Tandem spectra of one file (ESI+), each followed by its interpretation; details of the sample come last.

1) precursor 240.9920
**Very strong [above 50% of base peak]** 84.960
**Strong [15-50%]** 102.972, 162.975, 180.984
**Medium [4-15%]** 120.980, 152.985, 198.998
Reads as inorganic or metal-containing ion. (p = 0.80). Retention 471 s.

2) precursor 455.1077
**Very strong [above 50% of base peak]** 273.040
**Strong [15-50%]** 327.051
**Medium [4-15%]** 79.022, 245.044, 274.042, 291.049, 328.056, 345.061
Likely formula C20H20N2O9 ([M+Na]+, ion C20H20N2NaO9+). Another ion of the same compound would help confirm this. (p = 0.74). Retention 159 s.

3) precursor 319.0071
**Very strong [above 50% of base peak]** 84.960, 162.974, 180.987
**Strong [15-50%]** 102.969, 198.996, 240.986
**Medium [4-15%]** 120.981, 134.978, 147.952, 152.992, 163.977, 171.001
Reads as inorganic or metal-containing ion. (p = 0.80). Retention 478 s.

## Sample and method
Instrument: Maxis II HD Bruker q-TOF
Sample metadata: run type: standard
Study: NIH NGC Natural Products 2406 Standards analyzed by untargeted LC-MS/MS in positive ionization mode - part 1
